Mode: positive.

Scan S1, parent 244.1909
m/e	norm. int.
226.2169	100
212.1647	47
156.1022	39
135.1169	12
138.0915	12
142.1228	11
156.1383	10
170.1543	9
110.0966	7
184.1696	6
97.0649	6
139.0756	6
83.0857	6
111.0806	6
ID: Ion C13H26NO3+, likely [M+H]+ of C13H25NO3; structure open. Elutes at 7.6 min.

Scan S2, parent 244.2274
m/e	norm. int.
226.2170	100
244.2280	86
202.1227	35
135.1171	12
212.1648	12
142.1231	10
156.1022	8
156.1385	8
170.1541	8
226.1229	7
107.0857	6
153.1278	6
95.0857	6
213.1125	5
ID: The ion is C14H30NO2+. Estimated probability 0.99. Elutes at 7.7 min.
Peaks: m/z 244.2280 C14H30NO2+ (precursor) | m/z 226.2170 C14H28NO+ (loss of H2O) | m/z 170.1541 C10H20NO+ (loss of C4H10O) | m/z 156.1385 C9H18NO+ (loss of C5H12O) | m/z 142.1231 C8H16NO+ | m/z 107.0857 C8H11+ | m/z 95.0857 C7H11+

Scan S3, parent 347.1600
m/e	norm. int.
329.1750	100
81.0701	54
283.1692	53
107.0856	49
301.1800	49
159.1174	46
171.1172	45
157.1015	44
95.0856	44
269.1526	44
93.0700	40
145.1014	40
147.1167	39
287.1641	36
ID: Reads as metal adduct ion. Estimated probability 0.51. Elutes at 8.1 min.

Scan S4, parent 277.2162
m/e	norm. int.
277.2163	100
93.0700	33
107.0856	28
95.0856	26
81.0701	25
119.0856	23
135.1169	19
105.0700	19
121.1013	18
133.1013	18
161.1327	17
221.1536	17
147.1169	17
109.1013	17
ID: The ion is C18H29O2+. A better scan would help confirm this. Estimated probability 0.98. Elutes at 8.2 min.
Peaks: m/z 277.2163 C18H29O2+ (precursor) | m/z 221.1536 C14H21O2+ (loss of C4H8) | m/z 161.1327 C12H17+ | m/z 147.1169 C11H15+ | m/z 135.1169 C10H15+ | m/z 133.1013 C10H13+ | m/z 121.1013 C9H13+ | m/z 119.0856 C9H11+ | m/z 109.1013 C8H13+ | m/z 107.0856 C8H11+ | m/z 105.0700 C8H9+ | m/z 95.0856 C7H11+ | m/z 93.0700 C7H9+ | m/z 81.0701 C6H9+

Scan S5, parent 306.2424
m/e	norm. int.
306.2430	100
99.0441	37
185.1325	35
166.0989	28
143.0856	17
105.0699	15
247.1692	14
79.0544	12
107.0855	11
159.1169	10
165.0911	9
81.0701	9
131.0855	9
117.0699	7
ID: Neutral losses: C3H9N to 247.1692. Tentative formulas, best first: C19H32NO2+ (91% of fragment height). Under C19H32NO2+: main product ions: 247.1692 C16H23O2+, 165.0911 C10H13O2+, 159.1169 C12H15+, 143.0856 C11H11+, 131.0855 C10H11+, 117.0699 C9H9+, 107.0855 C8H11+, 105.0699 C8H9+, 99.0441 C5H7O2+, 81.0701 C6H9+, 79.0544 C6H7+. Elutes at 8.5 min.

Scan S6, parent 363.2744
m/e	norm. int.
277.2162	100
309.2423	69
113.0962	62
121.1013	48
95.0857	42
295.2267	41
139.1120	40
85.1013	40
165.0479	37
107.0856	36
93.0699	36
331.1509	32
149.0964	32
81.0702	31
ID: [M+H]+ of C19H38O6; a weak lead is methyl 9,10,12,13-tetrahydroxyoctadecanoate, CCCCCC(O)C(O)CC(O)C(O)CCCCCCCC(=O)OC or something close to it. Estimated probability 0.51. Elutes at 8.5 min.
Candidates for C19H38O6 [M+H]+, with the chance of each: 0.22 methyl 9,10,12,13-tetrahydroxyoctadecanoate, CCCCCC(O)C(O)CC(O)C(O)CCCCCCCC(=O)OC | 0.78 other
Peaks: m/z 309.2423 C19H33O3+ (loss of 3 H2O) | m/z 295.2267 C18H31O3+ (loss of CH8O3) | m/z 277.2162 C18H29O2+ (loss of CH10O4) | m/z 149.0964 C10H13O+ | m/z 139.1120 C9H15O+ | m/z 121.1013 C9H13+ | m/z 113.0962 C7H13O+ | m/z 107.0856 C8H11+ | m/z 95.0857 C7H11+ | m/z 93.0699 C7H9+ | m/z 85.1013 C6H13+ | m/z 81.0702 C6H9+

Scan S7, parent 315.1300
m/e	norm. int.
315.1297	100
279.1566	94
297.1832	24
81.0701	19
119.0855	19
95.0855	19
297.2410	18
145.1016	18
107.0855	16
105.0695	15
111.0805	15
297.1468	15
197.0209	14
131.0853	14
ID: Low-mass fragments fit 145.1016 C11H13+, 131.0853 C10H11+, 119.0855 C9H11+, 111.0805 C7H11O+, 107.0855 C8H11+, 105.0695 C8H9+, 95.0855 C7H11+, 81.0701 C6H9+. Elutes at 8.6 min.

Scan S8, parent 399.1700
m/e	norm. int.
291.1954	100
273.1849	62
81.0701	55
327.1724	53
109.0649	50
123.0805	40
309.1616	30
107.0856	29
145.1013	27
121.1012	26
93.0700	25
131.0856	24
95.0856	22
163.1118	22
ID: Low-mass fragments fit 163.1118 C11H15O+, 145.1013 C11H13+, 131.0856 C10H11+, 123.0805 C8H11O+, 121.1012 C9H13+, 109.0649 C7H9O+, 107.0856 C8H11+, 95.0856 C7H11+, 93.0700 C7H9+, 81.0701 C6H9+. Elutes at 8.8 min.

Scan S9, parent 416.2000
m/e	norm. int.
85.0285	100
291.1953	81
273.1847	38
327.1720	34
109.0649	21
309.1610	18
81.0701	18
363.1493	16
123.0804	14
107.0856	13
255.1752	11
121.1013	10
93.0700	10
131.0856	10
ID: Low-mass fragments fit 131.0856 C10H11+, 123.0804 C8H11O+, 121.1013 C9H13+, 109.0649 C7H9O+, 107.0856 C8H11+, 93.0700 C7H9+, 85.0285 C4H5O2+, 81.0701 C6H9+. Elutes at 8.9 min.

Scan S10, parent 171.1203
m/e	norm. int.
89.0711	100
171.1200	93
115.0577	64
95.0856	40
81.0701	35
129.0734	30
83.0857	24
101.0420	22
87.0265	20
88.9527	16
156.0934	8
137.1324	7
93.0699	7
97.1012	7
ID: Ion C10H19S+, likely [M+H]+ of C10H18S; structure open. Estimated probability 0.75. Elutes at 9.0 min.
Peaks: m/z 171.1200 C10H19S+ (precursor) | m/z 137.1324 C10H17+ (loss of H2S) | m/z 129.0734 C7H13S+ (loss of C3H6) | m/z 115.0577 C6H11S+ (loss of C4H8) | m/z 101.0420 C5H9S+ (loss of C5H10) | m/z 97.1012 C7H13+ (loss of C3H6S) | m/z 95.0856 C7H11+ (loss of C3H8S) | m/z 93.0699 C7H9+ (loss of C3H10S) | m/z 87.0265 C4H7S+ (loss of C6H12) | m/z 83.0857 C6H11+ (loss of C4H8S) | m/z 81.0701 C6H9+ (loss of C4H10S)

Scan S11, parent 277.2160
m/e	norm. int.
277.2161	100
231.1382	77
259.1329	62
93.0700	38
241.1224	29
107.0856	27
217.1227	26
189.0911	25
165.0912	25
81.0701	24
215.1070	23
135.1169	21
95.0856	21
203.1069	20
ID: The ion is C18H29O2+. Estimated probability 0.97. Elutes at 9.1 min.
Peaks: m/z 277.2161 C18H29O2+ (precursor) | m/z 165.0912 C10H13O2+ | m/z 135.1169 C10H15+ | m/z 107.0856 C8H11+ | m/z 95.0856 C7H11+ | m/z 93.0700 C7H9+ | m/z 81.0701 C6H9+

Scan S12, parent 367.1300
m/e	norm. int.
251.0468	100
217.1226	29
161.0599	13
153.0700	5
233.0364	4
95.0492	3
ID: Tentative formulas, best first: C18H24O6P+ (100% of fragment height). Elutes at 9.1 min.

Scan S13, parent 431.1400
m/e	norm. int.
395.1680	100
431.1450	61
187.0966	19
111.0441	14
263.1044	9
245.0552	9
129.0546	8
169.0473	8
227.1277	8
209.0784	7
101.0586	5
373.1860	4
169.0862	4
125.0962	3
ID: Low-mass fragments fit 129.0546 C6H9O3+, 111.0441 C6H7O2+. Elutes at 9.2 min.

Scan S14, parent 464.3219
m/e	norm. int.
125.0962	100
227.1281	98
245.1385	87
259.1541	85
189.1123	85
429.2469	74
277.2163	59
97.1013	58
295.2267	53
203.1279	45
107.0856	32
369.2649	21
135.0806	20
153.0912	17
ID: Ion formula probably C23H46NO8+. Estimated probability 0.52. Elutes at 9.2 min.
Peaks: m/z 369.2649 C21H37O5+ (loss of C2H9NO3) | m/z 259.1541 C13H23O5+ | m/z 245.1385 C12H21O5+ | m/z 227.1281 C12H19O4+ | m/z 203.1279 C10H19O4+ | m/z 189.1123 C9H17O4+ | m/z 153.0912 C9H13O2+ | m/z 135.0806 C9H11O+ | m/z 125.0962 C8H13O+ | m/z 107.0856 C8H11+ | m/z 97.1013 C7H13+

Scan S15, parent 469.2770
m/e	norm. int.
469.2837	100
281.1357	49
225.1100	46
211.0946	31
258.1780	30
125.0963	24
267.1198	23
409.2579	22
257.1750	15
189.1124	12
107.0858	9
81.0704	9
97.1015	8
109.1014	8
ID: Low-mass fragments fit 125.0963 C8H13O+, 109.1014 C8H13+, 107.0858 C8H11+, 97.1015 C7H13+, 81.0704 C6H9+. Tentative formulas, best first: C23H42NaO8+ (93% of fragment height). Elutes at 9.2 min.

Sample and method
Source given for the study: environmental samples
Instrument: Q Exactive
Study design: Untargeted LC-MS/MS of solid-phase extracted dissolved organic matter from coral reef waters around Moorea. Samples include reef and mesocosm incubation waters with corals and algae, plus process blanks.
Run details: setting: coral reef, Moorea; material: reef seawater dissolved organic matter (PPL extract); extract: solid-phase extraction (PPL)
Project: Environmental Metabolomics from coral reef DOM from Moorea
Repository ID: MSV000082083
